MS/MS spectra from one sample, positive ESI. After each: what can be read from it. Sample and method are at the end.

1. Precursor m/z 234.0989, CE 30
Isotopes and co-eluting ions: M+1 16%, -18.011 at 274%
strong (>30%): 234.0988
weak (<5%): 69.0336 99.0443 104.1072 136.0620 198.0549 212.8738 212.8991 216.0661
Best ion formula, uncertain: C10H12N5O2+. This scan alone may not settle the call. Observed at 6.1 min.

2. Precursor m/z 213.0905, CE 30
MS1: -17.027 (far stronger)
strong (>30%): 196.0644 [C6H14NO4S+ (NH3 lost)]
medium (5-30%): 96.5863 120.2772 179.1230
weak (<5%): 70.8269
Ion formula C6H17N2O4S+; adduct and structure open. This scan alone may not settle the call. Observed at 6.3 min.
Candidates for C6H13NO4S [M+NH4]+, with the chance of each: MES, O=S(=O)(O)CCN1CCOCC1, p=0.30; other, p=0.70

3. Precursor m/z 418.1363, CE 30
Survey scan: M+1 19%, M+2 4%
strong (>30%): 152.0567 [C5H6N5O+]
weak (<5%): 105.0336 418.1350 [precursor]
Ion C18H20N5O7+, likely [M+H]+ of C18H19N5O7; structure open. Class: Purine nucleosides. Observed at 6.1 min.

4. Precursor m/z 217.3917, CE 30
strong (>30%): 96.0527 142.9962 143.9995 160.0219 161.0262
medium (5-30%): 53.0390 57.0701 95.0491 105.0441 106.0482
Unassigned. Observed at 6.3 min.

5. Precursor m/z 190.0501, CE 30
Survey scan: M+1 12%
strong (>30%): 162.0551 [C9H8NO2+ (CO lost)] 190.0500 [precursor]
weak (<5%): 146.0600 173.0294
[M+H]+ of C10H7NO3; best candidate, uncertain: Kynurenic acid, O=C(O)c1cc(=O)c2ccccc2[nH]1. Observed at 6.1 min.
Candidates for C10H7NO3 [M+H]+, with the chance of each: Kynurenic acid, O=C(O)c1cc(=O)c2ccccc2[nH]1, p=0.52; 8-hydroxy-2-quinolinecarboxylic acid, O=C(O)c1ccc2cccc(O)c2n1, p=0.07; other, p=0.41

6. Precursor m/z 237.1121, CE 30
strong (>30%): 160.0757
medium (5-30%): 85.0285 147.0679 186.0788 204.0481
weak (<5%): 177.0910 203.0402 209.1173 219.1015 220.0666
Ion formula C13H17O4+; adduct and structure open. This scan alone may not settle the call. Much of the strong signal is not assigned to this ion. The spectrum may be mixed. Observed at 6.0 min.

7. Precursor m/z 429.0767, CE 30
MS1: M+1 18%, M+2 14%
strong (>30%): 234.0199 [C6H13KNO4S+]
weak (<5%): 212.6086
Best ion formula, uncertain: C12H26KN2O8S2+. This ion alone may not settle the call. Observed at 6.2 min.

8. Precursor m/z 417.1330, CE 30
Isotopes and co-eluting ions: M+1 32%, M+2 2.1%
strong (>30%): 124.0394 [C6H6NO2+] 132.0478 [C5H10NOS+] 255.0799 [C11H15N2O3S+]
medium (5-30%): 85.0285 [C4H5O2+] 106.0289 [C6H4NO+] 114.0373 [C5H8NS+] 237.0694 [C11H13N2O2S+]
weak (<5%): 60.0559 71.9903 150.0775
Best ion formula, uncertain: C17H25N2O8S+. Observed at 6.2 min.
Candidates for C17H24N2O8S [M+H]+, with the chance of each: O=C(OCCCCC(=NO)SC1OC(CO)C(O)C(O)C1O)c1cccnc1 (in silico), p=0.16; other, p=0.84

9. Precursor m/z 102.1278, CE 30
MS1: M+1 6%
strong (>30%): 102.1278 [precursor]
medium (5-30%): 58.0654 [C3H8N+ (C3H8 lost)] 74.0965 [C4H12N+ (C2H4 lost)] 84.0809
weak (<5%): 56.0499 60.0447 72.0810 [C4H10N+ (C2H6 lost)] 74.0602 84.0444 85.0285
[M+H]+ of C6H15N; best candidate, uncertain: Triethylamine, CCN(CC)CC. Class: Organonitrogen compounds. Observed at 6.2 min.
Candidates for C6H15N [M+H]+, with the chance of each: Triethylamine, CCN(CC)CC, p=0.52; other, p=0.48

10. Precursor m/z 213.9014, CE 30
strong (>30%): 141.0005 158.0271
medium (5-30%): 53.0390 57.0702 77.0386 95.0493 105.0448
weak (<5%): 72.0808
Unknown. The spectrum may be mixed. Observed at 6.2 min.

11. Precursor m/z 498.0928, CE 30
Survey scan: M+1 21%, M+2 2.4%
strong (>30%): 152.0567 [C5H6N5O+]
medium (5-30%): 130.0652 [C9H8N+]
weak (<5%): 105.0336 219.0587 418.1359
Ion C18H20N5O10S+, likely [M+H]+ of C18H19N5O10S; structure open. Observed at 6.0 min.

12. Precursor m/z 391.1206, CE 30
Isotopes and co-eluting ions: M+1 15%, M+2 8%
strong (>30%): 196.0640 [C6H14NO4S+]
Best ion formula, uncertain: C12H27N2O8S2+. Observed at 6.2 min.

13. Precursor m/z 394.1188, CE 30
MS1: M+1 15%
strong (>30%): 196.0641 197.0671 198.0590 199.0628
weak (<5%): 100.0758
Unassigned. Observed at 6.3 min.

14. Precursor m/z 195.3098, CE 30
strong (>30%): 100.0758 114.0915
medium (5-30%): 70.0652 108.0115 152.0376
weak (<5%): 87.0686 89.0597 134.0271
Unknown. Observed at 6.2 min.

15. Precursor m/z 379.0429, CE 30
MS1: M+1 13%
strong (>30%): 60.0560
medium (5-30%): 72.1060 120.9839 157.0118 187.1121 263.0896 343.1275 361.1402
[M+K]+ of C15H16O9; best candidate, uncertain: Sinapoyl malate, COc1cc(C=CC(=O)OC(CC(=O)O)C(=O)O)cc(OC)c1O. Class: Cinnamic acids and derivatives. This ion alone may not settle the call. Observed at 6.1 min.

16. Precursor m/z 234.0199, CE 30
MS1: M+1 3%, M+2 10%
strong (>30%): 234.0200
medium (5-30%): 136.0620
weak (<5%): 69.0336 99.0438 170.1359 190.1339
Ion formula C6H13KNO4S+; adduct and structure open. This ion alone may not settle the call. Observed at 6.2 min.

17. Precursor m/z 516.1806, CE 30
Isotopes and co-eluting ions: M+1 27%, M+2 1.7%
strong (>30%): 436.2232 [C25H30N3O4+ (SO3 lost)] 516.1802 [precursor]
medium (5-30%): 265.0862 291.0654 348.1233 419.1966 [C25H27N2O4+ (H3NO3S lost)]
weak (<5%): 72.0809 172.1445 [C8H18N3O+] 347.1391 [C21H19N2O3+] 418.2133 [C25H28N3O3+ (H2O4S lost)]
[M+H]+ of C25H29N3O7S; a weak lead is cadabicine sulfate, O=C1C=Cc2ccc(OS(=O)(=O)O)c(c2)Oc2ccc(cc2)C=CC(=O)NCCCNCCCCN1 or something close to it. Class: Macrolactams. Observed at 6.1 min.
Candidates for C25H29N3O7S [M+H]+, with the chance of each: cadabicine sulfate, O=C1C=Cc2ccc(OS(=O)(=O)O)c(c2)Oc2ccc(cc2)C=CC(=O)NCCCNCCCCN1, p=0.33; O=C1C=Cc2ccc(cc2)Oc2cc(ccc2OS(=O)(=O)O)C=CC(=O)NCCCNCCCCN1 (in silico), p=0.05; other, p=0.62

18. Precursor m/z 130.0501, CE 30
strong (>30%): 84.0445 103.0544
Ion C5H8NO3+, likely [M+H]+ of C5H7NO3; structure open. The spectrum may be mixed. Observed at 6.0 min.

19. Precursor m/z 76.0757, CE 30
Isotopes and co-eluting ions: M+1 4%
strong (>30%): 58.0654 [C3H8N+ (H2O lost)]
medium (5-30%): 56.0498 76.0758 [precursor]
[M+H]+ of C3H9NO, probably N-Methylethanolamine, CNCCO. Class: Organonitrogen compounds. Observed at 6.2 min.
Candidates for C3H9NO [M+H]+, with the chance of each: N-Methylethanolamine, CNCCO, p=0.74; Trimethylamine N-oxide, C[N+](C)(C)[O-], p=0.04; other, p=0.22

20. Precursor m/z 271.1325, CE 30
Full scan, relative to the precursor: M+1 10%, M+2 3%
strong (>30%): 76.0758 [C3H10NO+]
medium (5-30%): 58.0655 [C3H8N+]
weak (<5%): 196.0641 [C6H14NO4S+ (C3H9NO lost)]
Best ion formula, uncertain: C9H23N2O5S+. Observed at 6.2 min.

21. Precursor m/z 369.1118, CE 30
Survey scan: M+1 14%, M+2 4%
strong (>30%): 130.0652 [C9H8N+ indolylmethyl (quinolinium)] 207.0588 [C10H11N2OS+ (piece *SC(Cc1c[nH]c2ccccc12)=NO)]
medium (5-30%): 85.0285 [C4H5O2+] 162.0373 [C9H8NS+] 174.0373 [C10H8NS+] 189.0481 [C10H9N2S+] 190.0559
weak (<5%): 71.9904 156.0682 173.0296
[M+H]+ of C16H20N2O6S, probably 3-Indolylmethyldesulfoglucosinolate, OCC1OC(SC(Cc2c[nH]c3ccccc23)=NO)C(O)C(O)C1O. Observed at 6.0 min.
Candidates for C16H20N2O6S [M+H]+, with the chance of each: 3-Indolylmethyldesulfoglucosinolate, OCC1OC(SC(Cc2c[nH]c3ccccc23)=NO)C(O)C(O)C1O, p=0.78; other, p=0.22

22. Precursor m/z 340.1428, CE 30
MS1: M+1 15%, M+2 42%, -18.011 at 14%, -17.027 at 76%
strong (>30%): 55.0546 [C4H7+] 83.0857 [C6H11+] 85.0285 [C4H5O2+] 160.0791 [C7H14NOS+] 178.0897 [C7H16NO2S+]
medium (5-30%): 60.0559 127.0387 [C6H7O3+] 176.0466 [C10H8O3+•] 178.0322 [C9H8NOS+] 224.0681
Ion C13H26NO7S+, likely [M+H]+ of C13H25NO7S; structure open. Observed at 6.1 min.

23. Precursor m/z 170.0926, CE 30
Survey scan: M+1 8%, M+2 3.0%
strong (>30%): 110.0714 [C5H8N3+ histidine immonium] 170.0936 [precursor]
medium (5-30%): 97.1013 107.0857 125.0964
weak (<5%): 83.0604 83.0856 [C6H11+ (CHN3O2 lost)] 124.1121 135.0804 142.1228
[M+H]+ of C7H11N3O2, probably Histidine methyl ester, COC(=O)C(N)Cc1c[nH]cn1. Class: Carboxylic acids and derivatives. Observed at 6.1 min.
Candidates for C7H11N3O2 [M+H]+, with the chance of each: Histidine methyl ester, COC(=O)C(N)Cc1c[nH]cn1, p=0.78; other, p=0.22

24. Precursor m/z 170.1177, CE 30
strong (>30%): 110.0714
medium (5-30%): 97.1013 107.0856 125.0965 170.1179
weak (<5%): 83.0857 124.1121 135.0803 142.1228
Ion formula C9H16NO2+; adduct and structure open. The spectrum may be mixed. Observed at 6.1 min.

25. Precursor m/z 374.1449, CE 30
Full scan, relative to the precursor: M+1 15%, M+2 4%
strong (>30%): 85.0285 [C4H5O2+] 91.0543 [C7H7+] 105.0184 [C3H5O4+] 127.0390 [C6H7O3+]
medium (5-30%): 87.0078 [C3H3O3+] 97.0286 [C5H5O2+] 109.0285 [C6H5O2+] 145.0497 [C6H9O4+] 159.0289 [C6H7O5+] 231.0500 [C9H11O7+]
[M+NH4]+ of C16H20O9; a weak lead is O=C(O)CC(=O)OCC1OC(OCc2ccccc2)C(O)C(O)C1O or something close to it. Class: Organooxygen compounds. Observed at 6.2 min.
Candidates for C16H20O9 [M+NH4]+, with the chance of each: O=C(O)CC(=O)OCC1OC(OCc2ccccc2)C(O)C(O)C1O, p=0.56; other, p=0.44

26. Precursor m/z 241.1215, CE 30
strong (>30%): 196.0640 [C6H14NO4S+ (C2H7N lost)]
Ion formula C8H21N2O4S+; adduct and structure open. This scan alone may not settle the call. Observed at 6.3 min.

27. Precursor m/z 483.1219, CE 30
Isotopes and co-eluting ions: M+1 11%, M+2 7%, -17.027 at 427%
strong (>30%): 207.0589 [C10H11N2OS+]
medium (5-30%): 130.0654 [C9H8N+] 369.1114
weak (<5%): 77.0493 85.0282 174.0366 342.7274
Best ion formula, uncertain: C16H27N4O9S2+. Observed at 6.0 min.

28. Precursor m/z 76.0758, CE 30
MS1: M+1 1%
strong (>30%): 58.0654 [C3H8N+ (H2O lost)]
medium (5-30%): 56.0498 76.0758 [precursor]
[M+H]+ of C3H9NO, probably N-Methylethanolamine, CNCCO. Class: Organonitrogen compounds. Observed at 6.2 min.
Candidates for C3H9NO [M+H]+, with the chance of each: N-Methylethanolamine, CNCCO, p=0.74; Trimethylamine N-oxide, C[N+](C)(C)[O-], p=0.04; other, p=0.22

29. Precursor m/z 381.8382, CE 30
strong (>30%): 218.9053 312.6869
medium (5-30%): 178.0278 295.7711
Likely inorganic or metal-containing ion. Observed at 6.2 min.

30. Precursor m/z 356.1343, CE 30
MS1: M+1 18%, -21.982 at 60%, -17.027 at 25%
strong (>30%): 176.0707 [C10H10NO2+] 356.1342 [precursor]
medium (5-30%): 132.0809 [C9H10N+] 148.0758 [C9H10NO+] 160.0758 [C10H10NO+] 194.0806 [C10H12NO3+]
weak (<5%): 105.0702 [C8H9+] 117.0575 306.0847 338.1138
Best ion formula, uncertain: C16H22NO8+. Observed at 6.1 min.

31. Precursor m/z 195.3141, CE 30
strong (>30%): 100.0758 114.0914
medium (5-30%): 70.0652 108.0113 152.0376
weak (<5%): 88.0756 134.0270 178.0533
Not annotated. Observed at 6.2 min.

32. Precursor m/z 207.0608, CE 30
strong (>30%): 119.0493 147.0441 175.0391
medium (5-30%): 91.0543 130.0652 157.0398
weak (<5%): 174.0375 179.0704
Not annotated. The spectrum may be mixed. Observed at 6.0 min.

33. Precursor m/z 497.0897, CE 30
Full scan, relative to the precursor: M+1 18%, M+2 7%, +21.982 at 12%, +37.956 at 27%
strong (>30%): 124.0394 [C6H6NO2+] 132.0478 [C5H10NOS+] 255.0799 [C11H15N2O3S+]
medium (5-30%): 85.0286 [C4H5O2+] 106.0289 [C6H4NO+] 114.0372 [C5H8NS+] 237.0694 [C11H13N2O2S+] 417.1337 [C17H25N2O8S+ (SO3 lost)]
weak (<5%): 98.0603 145.0500
Ion C17H25N2O11S2+, likely [M+H]+ of C17H24N2O11S2; structure open. Observed at 6.2 min.
Candidates for C17H24N2O11S2 [M+H]+, with the chance of each: O=C(OCCCCC(=NOS(=O)(=O)O)SC1OC(CO)C(O)C(O)C1O)c1cccnc1 (in silico), p=0.22; other, p=0.78

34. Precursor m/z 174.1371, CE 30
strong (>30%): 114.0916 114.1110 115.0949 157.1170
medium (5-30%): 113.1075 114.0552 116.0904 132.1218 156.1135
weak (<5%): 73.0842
By mass alone: 114.0916 C6H12NO+, 113.1075 C6H13N2+. The spectrum may be mixed. Observed at 6.1 min.

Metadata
Organism: Arabidopsis thaliana
Instrument: Thermo Q Exactive HF hybrid Orbitrap
Method: HILIC amide, positive mode
Material: plant tissue
Title: Arabidopsis Nit1 knockout metabolomics
